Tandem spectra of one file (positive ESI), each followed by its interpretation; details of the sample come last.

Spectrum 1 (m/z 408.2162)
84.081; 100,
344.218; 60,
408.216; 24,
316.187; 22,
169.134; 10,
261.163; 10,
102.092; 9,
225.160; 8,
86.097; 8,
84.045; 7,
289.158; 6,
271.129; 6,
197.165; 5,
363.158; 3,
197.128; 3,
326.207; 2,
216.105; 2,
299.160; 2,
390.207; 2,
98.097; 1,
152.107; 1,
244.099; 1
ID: Low-mass fragments fit 169.134 C9H17N2O+, 102.092 C5H12NO+, 86.097 C5H12N+, 84.081 C5H10N+, 84.045 C4H6NO+. Often a marker: 84.081 (lysine or pipecolate immonium); isomers are possible. Candidate ion formulas, none certain: C17H34N3O6S+, score 0.27. Observed at 152 s.

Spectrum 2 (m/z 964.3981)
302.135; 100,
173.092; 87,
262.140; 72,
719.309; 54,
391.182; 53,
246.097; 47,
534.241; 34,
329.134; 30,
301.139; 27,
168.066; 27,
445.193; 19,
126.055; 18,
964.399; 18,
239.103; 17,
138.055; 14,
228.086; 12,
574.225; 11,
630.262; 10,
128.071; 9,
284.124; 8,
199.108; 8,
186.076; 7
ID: Low-mass fragments fit 173.092 C7H13N2O3+, 168.066 C8H10NO3+, 138.055 C7H8NO2+, 128.071 C6H10NO2+, 126.055 C6H8NO2+. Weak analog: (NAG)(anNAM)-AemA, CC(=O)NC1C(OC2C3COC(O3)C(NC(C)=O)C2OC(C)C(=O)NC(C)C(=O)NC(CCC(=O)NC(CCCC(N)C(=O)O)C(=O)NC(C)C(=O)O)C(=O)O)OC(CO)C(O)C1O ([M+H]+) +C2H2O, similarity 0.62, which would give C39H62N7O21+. Observed at 174 s.

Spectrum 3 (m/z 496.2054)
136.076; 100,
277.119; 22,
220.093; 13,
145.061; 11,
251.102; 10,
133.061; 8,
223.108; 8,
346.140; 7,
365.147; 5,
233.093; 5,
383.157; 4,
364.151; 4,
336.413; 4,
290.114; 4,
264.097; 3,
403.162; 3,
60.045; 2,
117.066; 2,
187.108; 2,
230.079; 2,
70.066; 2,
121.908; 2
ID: Low-mass fragments fit 145.061 C5H9N2O3+, 136.076 C8H10NO+. Often a marker: 136.076 (tyrosine immonium); isomers are possible. Candidate ion formulas, none certain: C24H31N3NaO7+, score 0.13. Observed at 181 s.

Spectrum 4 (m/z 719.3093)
173.092; 100 <C7H13N2O3+>,
302.135; 85 <C12H20N3O6+>,
262.140; 73 <C10H20N3O5+>,
391.182; 45,
301.140; 38 <C13H21N2O6+>,
534.241; 24,
239.103; 22 <C11H15N2O4+>,
138.055; 21 <C7H8NO2+>,
719.310; 20 <precursor>,
329.134; 20 <C14H21N2O7+>,
168.066; 14 <C8H10NO3+>,
445.193; 14,
128.071; 14 <C6H10NO2+>,
186.076; 12 <C8H12NO4+>,
199.108; 10 <C9H15N2O3+>,
244.129; 9 <C10H18N3O4+>,
328.150; 9 <C14H22N3O6+>,
284.124; 9 <C12H18N3O5+>,
144.066; 6 <C6H10NO3+>,
373.171; 5,
126.055; 5 <C6H8NO2+>,
630.262; 4
ID: Ion C29H47N6O15+, likely [M+H]+ of C29H46N6O15; structure open. Class: Carboxylic acids and derivatives. Estimated probability 0.82. Observed at 145 s.
Candidates, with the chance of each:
CC(=O)NC1C(O)OC(CO)C(O)C1OC(C)C(=O)NC(C)C(=O)NC(CCC(=O)NC(CCCC(N)C(=O)O)C(=O)NC(C)C(=O)O)C(=O)O as [M+H-H2O]+: 0.06
CC(=O)NC1C2OCC(O2)C(O)C1OC(C)C(=O)NC(C)C(=O)NC(CCC(=O)NC(CCCC(N)C(=O)O)C(=O)NC(C)C(=O)O)C(=O)O as [M+H]+ (in silico): 0.06
CC(=O)NC1C2OCC(O2)C(O)C1OC(C)C(=O)NC(C)C(=O)NC(CCC(=O)O)C(=O)NC(CCCC(N)C(=O)O)C(=O)NC(C)C(=O)O as [M+H]+: 0.03
not listed: 0.85

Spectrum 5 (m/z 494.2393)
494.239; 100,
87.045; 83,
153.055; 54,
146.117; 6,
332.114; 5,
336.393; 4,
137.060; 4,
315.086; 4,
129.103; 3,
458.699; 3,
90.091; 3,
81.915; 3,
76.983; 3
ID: Low-mass fragments fit 153.055 C8H9O3+, 87.045 C4H7O2+. Observed at 180 s.

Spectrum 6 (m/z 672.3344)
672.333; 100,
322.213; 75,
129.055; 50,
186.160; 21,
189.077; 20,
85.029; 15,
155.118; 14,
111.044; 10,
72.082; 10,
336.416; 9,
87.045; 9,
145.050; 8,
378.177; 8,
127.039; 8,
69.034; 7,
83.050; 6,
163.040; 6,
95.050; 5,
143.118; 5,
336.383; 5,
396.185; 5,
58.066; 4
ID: Low-mass fragments fit 155.118 C8H15N2O+, 145.050 C6H9O4+, 143.118 C7H15N2O+, 129.055 C6H9O3+, 127.039 C6H7O3+, 111.044 C6H7O2+, 95.050 C6H7O+, 85.029 C4H5O2+. Observed at 182 s.

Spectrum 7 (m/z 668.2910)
221.081; 100 <C12H13O4+>,
609.218; 19 <C29H37O14+>,
668.291; 16 <precursor>,
464.110; 3,
177.055; 2,
188.071; 1,
463.108; 1
ID: Best ion formula, uncertain: C32H46NO14+. Estimated probability 0.84. Observed at 199 s.

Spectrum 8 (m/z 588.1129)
145.061; 100 <C5H9N2O3+>,
264.032; 33,
130.050; 13 <C5H8NO3+>,
237.076; 12 <C12H13O5+>,
195.011; 12 <C9H7O3S+>,
211.072; 11 <C9H11N2O4+>,
199.071; 10 <C8H11N2O4+>,
469.092; 9 <C19H21N2O10S+>,
361.128; 8 <C19H21O7+>,
236.037; 6,
322.036; 6 <C5H12N3O13+>,
70.029; 6 <C3H4NO+>,
191.071; 5 <C11H11O3+>,
207.011; 4 <C10H7O3S+>,
137.060; 4 <C8H9O2+>,
393.076; 4 <C17H17N2O7S+>,
274.103; 3,
459.072; 3,
219.011; 3,
192.996; 3,
194.028; 3,
295.028; 2
ID: Best ion formula, uncertain: C22H26N3O14S+. Estimated probability 0.53. Observed at 205 s.

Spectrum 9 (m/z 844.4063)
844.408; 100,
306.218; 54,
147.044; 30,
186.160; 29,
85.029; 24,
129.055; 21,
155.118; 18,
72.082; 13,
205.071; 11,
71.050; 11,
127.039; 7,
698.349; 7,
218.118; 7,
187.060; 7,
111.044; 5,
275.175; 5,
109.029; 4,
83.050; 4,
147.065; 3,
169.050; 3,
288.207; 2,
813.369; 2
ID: Losses from the precursor: C6H10O4 to 698.349. Low-mass fragments fit 155.118 C8H15N2O+, 147.065 C6H11O4+, 129.055 C6H9O3+, 127.039 C6H7O3+, 111.044 C6H7O2+, 109.029 C6H5O2+, 85.029 C4H5O2+. Observed at 210 s.

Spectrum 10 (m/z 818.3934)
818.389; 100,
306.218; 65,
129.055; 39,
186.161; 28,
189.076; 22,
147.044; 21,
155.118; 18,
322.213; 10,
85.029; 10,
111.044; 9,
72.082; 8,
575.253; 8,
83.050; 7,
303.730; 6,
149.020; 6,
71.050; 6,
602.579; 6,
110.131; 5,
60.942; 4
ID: Low-mass fragments fit 155.118 C8H15N2O+, 129.055 C6H9O3+, 111.044 C6H7O2+, 85.029 C4H5O2+. Observed at 189 s.

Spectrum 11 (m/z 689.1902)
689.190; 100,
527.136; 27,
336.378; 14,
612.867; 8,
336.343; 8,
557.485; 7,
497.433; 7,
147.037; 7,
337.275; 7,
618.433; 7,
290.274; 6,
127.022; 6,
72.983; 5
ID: Best ion formula, uncertain: C27H38NaO19+. Observed at 158 s.

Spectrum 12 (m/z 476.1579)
193.086; 100 <C11H13O3+>,
161.060; 81 <C10H9O2+>,
138.055; 18,
148.060; 15,
301.139; 15,
168.066; 8 <C8H10NO3+>,
329.135; 8,
186.076; 6 <C8H12NO4+>,
133.065; 6 <C9H9O+>,
144.066; 5,
126.055; 4,
180.089; 2,
232.771; 2,
105.070; 2,
167.867; 2,
60.089; 2
ID: Best ion formula, uncertain: C20H30NO10S+. Estimated probability 0.69. Observed at 185 s.

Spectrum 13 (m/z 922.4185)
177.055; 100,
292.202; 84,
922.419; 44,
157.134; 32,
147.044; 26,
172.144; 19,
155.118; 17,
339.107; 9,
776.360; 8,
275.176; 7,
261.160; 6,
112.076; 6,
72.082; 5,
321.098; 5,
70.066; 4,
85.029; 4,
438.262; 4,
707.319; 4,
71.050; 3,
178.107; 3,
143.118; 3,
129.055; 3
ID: Low-mass fragments fit 172.144 C8H18N3O+, 157.134 C8H17N2O+, 155.118 C8H15N2O+, 112.076 C6H10NO+. Observed at 203 s.

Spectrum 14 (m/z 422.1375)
319.075; 100 <C15H15N2O4S+>,
378.148; 66 <C18H24N3O4S+>,
287.049; 45 <C14H11N2O3S+>,
422.137; 41 <precursor>,
301.119; 36 <C16H17N2O4+>,
241.064; 24,
255.113; 13 <C15H15N2O2+>,
283.108; 13 <C16H15N2O3+>,
376.133; 11 <C18H22N3O4S+>,
333.091; 10 <C16H17N2O4S+>,
359.105; 9,
154.032; 7 <C7H8NOS+>,
317.095; 7 <C16H17N2O3S+>,
174.091; 6 <C11H12NO+>,
156.048; 6 <C7H10NOS+>,
315.080; 5 <C16H15N2O3S+>,
195.059; 5 <C9H11N2OS+>,
335.069; 5,
343.112; 5 <C18H19N2O3S+>,
257.129; 5 <C15H17N2O2+>,
168.048; 5 <C8H10NOS+>,
335.108; 5
ID: Best ion formula, uncertain: C19H24N3O6S+. Estimated probability 0.58. Observed at 207 s.

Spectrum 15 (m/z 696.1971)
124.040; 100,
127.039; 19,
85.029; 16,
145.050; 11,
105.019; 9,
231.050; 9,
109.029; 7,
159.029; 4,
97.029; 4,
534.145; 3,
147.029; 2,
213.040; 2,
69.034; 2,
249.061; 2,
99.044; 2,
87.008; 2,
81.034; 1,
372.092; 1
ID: Low-mass fragments fit 145.050 C6H9O4+, 127.039 C6H7O3+, 124.040 C6H6NO2+, 109.029 C6H5O2+, 105.019 C3H5O4+, 85.029 C4H5O2+. Candidate ion formulas, none certain: C27H38NO20+, score 0.45. Observed at 192 s.

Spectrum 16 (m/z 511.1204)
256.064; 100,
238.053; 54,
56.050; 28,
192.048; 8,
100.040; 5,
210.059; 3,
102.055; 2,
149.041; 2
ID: The ion at 256.064 would be the monomer if this is a proton-bound dimer. Low-mass fragments fit 100.040 C4H6NO2+. Candidate ion formulas, none certain: C22H27N2O8S2+, score 0.14. Observed at 207 s.

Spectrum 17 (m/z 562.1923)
221.081; 100 <C12H13O4+>,
474.213; 23 <C25H32NO8+>,
207.065; 22 <C11H11O4+>,
518.203; 17 <C26H32NO10+>,
562.195; 4 <precursor>,
280.155; 3,
188.071; 3,
272.173; 2,
189.074; 1,
177.053; 1,
199.904; 1
ID: Best ion formula, uncertain: C27H32NO12+. Estimated probability 0.88. Observed at 200 s.

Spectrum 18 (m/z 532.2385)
532.239; 100 <precursor>,
182.118; 70 <C10H16NO2+>,
129.055; 13 <C6H9O3+>,
58.066; 12 <C3H8N+>,
370.186; 10 <C18H28NO7+>,
85.029; 9 <C4H5O2+>,
137.060; 8 <C8H9O2+>,
189.076; 5 <C8H13O5+>,
145.050; 5 <C6H9O4+>,
127.039; 4 <C6H7O3+>,
111.044; 3 <C6H7O2+>,
97.029; 3,
69.034; 3,
87.045; 2,
83.050; 2,
91.054; 1,
495.447; 1,
70.065; 1,
397.151; 1
ID: Best ion formula, uncertain: C24H38NO12+. Estimated probability 0.70. Observed at 199 s.
Candidates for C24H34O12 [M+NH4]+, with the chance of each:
C=CCc1ccc(OC2OC(COC3OC(C)C(O)C(OC(C)=O)C3O)C(O)C(O)C2O)c(OC)c1: 0.12
not listed: 0.88

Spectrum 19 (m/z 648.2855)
340.176; 100 <C17H26NO6+>,
121.065; 48 <C8H9O+>,
152.107; 39 <C9H14NO+>,
85.029; 35 <C4H5O2+>,
129.055; 30 <C6H9O3+>,
502.228; 26 <C23H36NO11+>,
256.064; 19,
71.050; 16 <C4H7O+>,
648.280; 11 <precursor>,
238.053; 9,
189.076; 7 <C8H13O5+>,
111.044; 6 <C6H7O2+>,
147.065; 6 <C6H11O4+>,
83.050; 3,
56.050; 3,
127.039; 3,
69.034; 3,
296.044; 2,
145.050; 2,
87.045; 2,
57.034; 2,
75.045; 2
ID: Ion C29H46NO15+, likely [M+H]+ of C29H45NO15; structure open. Estimated probability 0.89. Observed at 208 s.

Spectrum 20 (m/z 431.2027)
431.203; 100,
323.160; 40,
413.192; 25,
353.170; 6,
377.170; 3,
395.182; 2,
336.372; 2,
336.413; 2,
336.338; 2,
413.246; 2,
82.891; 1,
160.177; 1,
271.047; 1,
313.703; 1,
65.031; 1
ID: Losses from the precursor: H2O to 413.192. Candidate ion formulas, none certain: C19H31N2O9+, score 0.77. Top candidate: [M+H]+ of C19H30N2O9. Under C19H31N2O9+: fragment formulas: 413.192 C19H29N2O8+, 395.182 C19H27N2O7+, 323.160 C16H23N2O5+. Observed at 149 s.

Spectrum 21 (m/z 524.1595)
185.098; 100,
186.106; 57 <C8H16N3S+>,
295.071; 28,
480.171; 22 <C24H26N5O4S+>,
230.096; 12 <C9H16N3O2S+>,
182.056; 9 <C7H8N3O3+>,
184.090; 9 <C8H14N3S+>,
244.092; 3,
126.024; 2,
473.272; 2,
494.822; 2,
375.883; 2,
362.758; 2,
278.059; 2,
118.907; 2,
67.059; 1
ID: Best ion formula, uncertain: C25H26N5O6S+. Estimated probability 0.53. Observed at 203 s.

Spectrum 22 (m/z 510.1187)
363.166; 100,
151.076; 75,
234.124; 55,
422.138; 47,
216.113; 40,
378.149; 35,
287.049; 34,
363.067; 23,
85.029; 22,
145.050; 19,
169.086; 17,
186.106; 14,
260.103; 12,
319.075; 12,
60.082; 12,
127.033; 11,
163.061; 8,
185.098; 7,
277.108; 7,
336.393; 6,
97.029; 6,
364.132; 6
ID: Low-mass fragments fit 163.061 C6H11O5+, 151.076 C9H11O2+, 145.050 C6H9O4+, 85.029 C4H5O2+. Often a marker: 85.029 (the acylcarnitine marker); isomers are possible. Observed at 190 s.

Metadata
Organism listed for the study: Viridiplantae
Mass spectrometer: Orbitrap Fusion
Run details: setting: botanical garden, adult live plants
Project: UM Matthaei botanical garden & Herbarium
